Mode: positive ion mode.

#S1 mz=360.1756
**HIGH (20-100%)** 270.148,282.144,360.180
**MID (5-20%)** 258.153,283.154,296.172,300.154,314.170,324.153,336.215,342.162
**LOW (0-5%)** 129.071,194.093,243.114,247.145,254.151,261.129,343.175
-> Precursor loses 2 H2O to 324.153, CH2O2 to 314.170, C2H4O2 to 300.154. Candidate ion formulas, none certain: C15H26N3O7+, score 0.69. If right, neutral C15H25N3O7, [M+H]+. Assuming C15H26N3O7+: peaks explained: 342.162 C15H24N3O6+, 324.153 C15H22N3O5+, 314.170 C14H24N3O5+, 300.154 C13H22N3O5+, 282.144 C13H20N3O4+, 247.145 C14H19N2O2+, 243.114 C14H15N2O2+, 129.071 C10H9+. Retention time: 107 s.

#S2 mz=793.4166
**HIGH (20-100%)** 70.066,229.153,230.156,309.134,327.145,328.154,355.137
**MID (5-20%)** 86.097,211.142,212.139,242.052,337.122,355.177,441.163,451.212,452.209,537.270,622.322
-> By mass alone: 86.097 C5H12N+, 70.066 C4H8N+. Retention time: 109 s.

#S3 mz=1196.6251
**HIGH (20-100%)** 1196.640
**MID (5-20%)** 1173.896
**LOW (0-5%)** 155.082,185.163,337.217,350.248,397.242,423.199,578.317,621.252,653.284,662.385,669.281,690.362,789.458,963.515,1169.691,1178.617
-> Precursor loses H2O to 1178.617. Retention time: 111 s.

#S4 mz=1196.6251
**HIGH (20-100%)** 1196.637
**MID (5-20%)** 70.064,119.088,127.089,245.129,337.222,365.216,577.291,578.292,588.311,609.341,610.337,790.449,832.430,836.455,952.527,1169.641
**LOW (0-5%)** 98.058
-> By mass alone: 70.064 C4H8N+. Retention time: 111 s.

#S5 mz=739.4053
**HIGH (20-100%)** 229.152,439.291,511.264,739.415 [precursor]
**MID (5-20%)** 211.140,301.124,362.210,398.174,440.291,512.268,723.399
**LOW (0-5%)** 183.151,229.877,230.152 [C15H20NO+],513.265,514.295,608.315,681.006
-> Tentative composition C37H55N8O8+. A better scan would help confirm this. Estimated probability 0.66. Retention time: 111 s.

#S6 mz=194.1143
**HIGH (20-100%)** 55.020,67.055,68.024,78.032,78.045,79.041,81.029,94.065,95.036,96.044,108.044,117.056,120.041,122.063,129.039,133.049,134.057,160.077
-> By mass alone: 67.055 C5H7+. Retention time: 113 s.

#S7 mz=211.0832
**HIGH (20-100%)** 115.054 [C9H7+ loss of C4H4N2O],140.049 [C10H6N+ loss of C3H5NO],142.070,166.067,168.065,169.075 [C11H9N2+ loss of C2H2O],170.077,192.068,193.077 [C13H9N2+ loss of H2O]
**MID (5-20%)** 63.021,116.056,139.054 [C11H7+ loss of C2H4N2O],141.051,167.061 [C11H7N2+ loss of C2H4O],191.056
**LOW (0-5%)** 63.031,113.039,164.047
-> Likely formula C13H10N2O ([M+H]+, ion C13H11N2O+). Estimated probability 0.88. Retention time: 118 s.

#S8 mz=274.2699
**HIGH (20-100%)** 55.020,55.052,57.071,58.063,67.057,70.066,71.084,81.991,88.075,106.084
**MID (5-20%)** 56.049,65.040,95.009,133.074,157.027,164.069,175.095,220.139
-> By mass alone: 71.084 C5H11+, 70.066 C4H8N+, 65.040 C5H5+, 57.071 C4H9+, 56.049 C3H6N+. Retention time: 119 s.

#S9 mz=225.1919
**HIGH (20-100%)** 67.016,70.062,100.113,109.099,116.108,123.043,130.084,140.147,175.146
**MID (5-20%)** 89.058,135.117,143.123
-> Unknown. Retention time: 120 s.

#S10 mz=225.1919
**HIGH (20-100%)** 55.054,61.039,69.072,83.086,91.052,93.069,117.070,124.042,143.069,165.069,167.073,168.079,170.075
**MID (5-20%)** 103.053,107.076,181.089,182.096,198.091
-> Not annotated. Retention time: 120 s.

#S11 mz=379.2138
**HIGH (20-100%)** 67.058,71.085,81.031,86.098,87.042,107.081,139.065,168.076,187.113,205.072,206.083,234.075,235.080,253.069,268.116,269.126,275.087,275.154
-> By mass alone: 86.098 C5H12N+, 71.085 C5H11+. Retention time: 124 s.

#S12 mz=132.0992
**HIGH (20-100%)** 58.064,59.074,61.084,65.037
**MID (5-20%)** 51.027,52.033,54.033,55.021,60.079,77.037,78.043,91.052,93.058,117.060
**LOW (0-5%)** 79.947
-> By mass alone: 58.064 C3H8N+. Retention time: 124 s.

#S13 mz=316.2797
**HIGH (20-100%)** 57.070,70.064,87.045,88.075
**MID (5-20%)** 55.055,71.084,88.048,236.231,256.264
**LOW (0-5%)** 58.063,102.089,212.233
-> By mass alone: 88.075 C4H10NO+, 87.045 C4H7O2+, 71.084 C5H11+, 70.064 C4H8N+, 57.070 C4H9+, 55.055 C4H7+. Retention time: 127 s.

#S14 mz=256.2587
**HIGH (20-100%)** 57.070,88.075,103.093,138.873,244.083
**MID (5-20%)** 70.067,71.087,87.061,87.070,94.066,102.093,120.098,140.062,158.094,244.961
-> No annotation. Retention time: 127 s.

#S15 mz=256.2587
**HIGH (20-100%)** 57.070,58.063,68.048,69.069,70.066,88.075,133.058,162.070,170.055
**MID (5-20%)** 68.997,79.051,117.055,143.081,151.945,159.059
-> Not annotated. Retention time: 127 s.

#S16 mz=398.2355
**HIGH (20-100%)** 398.238 [precursor]
**MID (5-20%)** 86.102,117.076,172.096 [C8H14NO3+],268.168,278.162
**LOW (0-5%)** 81.020,121.054,194.092,198.089,250.168,254.259,272.163,341.173,371.217
-> Tentative composition C21H33N3NaO3+. This ion alone may not settle the call. Estimated probability 0.63. Retention time: 127 s.

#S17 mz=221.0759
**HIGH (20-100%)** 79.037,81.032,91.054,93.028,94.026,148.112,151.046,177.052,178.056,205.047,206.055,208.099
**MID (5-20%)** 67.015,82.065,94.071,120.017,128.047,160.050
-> By mass alone: 91.054 C7H7+, 82.065 C5H8N+. Retention time: 129 s.

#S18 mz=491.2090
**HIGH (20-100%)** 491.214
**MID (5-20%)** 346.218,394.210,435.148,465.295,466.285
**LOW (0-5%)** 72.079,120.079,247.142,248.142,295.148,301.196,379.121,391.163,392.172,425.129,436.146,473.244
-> Precursor loses C4H8 to 435.148. By mass alone: 72.079 C4H10N+. Retention time: 133 s.

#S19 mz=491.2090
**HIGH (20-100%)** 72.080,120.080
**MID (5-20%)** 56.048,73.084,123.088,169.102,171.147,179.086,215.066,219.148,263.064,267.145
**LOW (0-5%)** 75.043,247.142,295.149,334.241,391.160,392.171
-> By mass alone: 72.080 C4H10N+, 56.048 C3H6N+. Retention time: 133 s.

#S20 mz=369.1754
**HIGH (20-100%)** 84.079 [C5H10N+],178.078,179.085 [C14H11+],180.086
**MID (5-20%)** 57.067,67.054 [C5H7+],106.086 [C4H12NO2+]
**LOW (0-5%)** 67.018 [C4H3O+],94.061,111.088,130.082,251.164
-> Likely formula C21H24N2O4 ([M+H]+, ion C21H25N2O4+). Likely class: Fluorenes. Estimated probability 0.71. Retention time: 133 s.
Chance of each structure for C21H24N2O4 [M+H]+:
NC(CCCCNC(=O)OCC1c2ccccc2-c2ccccc21)C(=O)O 0.30
Fmoc-Lys-OH, NCCCCC(NC(=O)OCC1c2ccccc2-c2ccccc21)C(=O)O 0.27
not listed 0.43

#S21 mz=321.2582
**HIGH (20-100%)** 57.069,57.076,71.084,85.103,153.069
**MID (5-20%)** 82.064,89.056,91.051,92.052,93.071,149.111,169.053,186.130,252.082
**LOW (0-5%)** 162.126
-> By mass alone: 93.071 C7H9+, 71.084 C5H11+, 57.069 C4H9+. Retention time: 136 s.

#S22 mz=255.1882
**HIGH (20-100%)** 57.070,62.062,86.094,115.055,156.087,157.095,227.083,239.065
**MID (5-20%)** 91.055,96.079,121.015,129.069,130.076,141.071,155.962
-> By mass alone: 91.055 C7H7+, 57.070 C4H9+. Retention time: 138 s.

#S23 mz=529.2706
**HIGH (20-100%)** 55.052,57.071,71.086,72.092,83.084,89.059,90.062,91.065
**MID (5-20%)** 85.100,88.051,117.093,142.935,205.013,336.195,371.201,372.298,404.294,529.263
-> By mass alone: 89.059 C4H9O2+, 85.100 C6H13+, 83.084 C6H11+, 71.086 C5H11+, 57.071 C4H9+. Retention time: 139 s.

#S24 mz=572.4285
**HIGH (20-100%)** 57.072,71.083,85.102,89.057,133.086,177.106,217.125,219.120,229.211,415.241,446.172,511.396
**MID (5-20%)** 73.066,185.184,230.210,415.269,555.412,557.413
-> The ion is C28H62NO10+. A better scan would help confirm this. Some main peaks are unassigned, so the spectrum may be mixed. Retention time: 141 s.

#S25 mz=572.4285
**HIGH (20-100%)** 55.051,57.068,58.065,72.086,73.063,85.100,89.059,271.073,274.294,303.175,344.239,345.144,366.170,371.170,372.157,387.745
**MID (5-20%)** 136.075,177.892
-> Tentative composition C28H62NO10+. A better scan would help confirm this. Some main peaks are unassigned, so the spectrum may be mixed. Retention time: 141 s.

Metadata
Organism: Antarctic bacteria
Mass spectrometer: Agilent QTOF
Treatment: sodium nitroprusside (SNP)
Medium: SBD
Dataset: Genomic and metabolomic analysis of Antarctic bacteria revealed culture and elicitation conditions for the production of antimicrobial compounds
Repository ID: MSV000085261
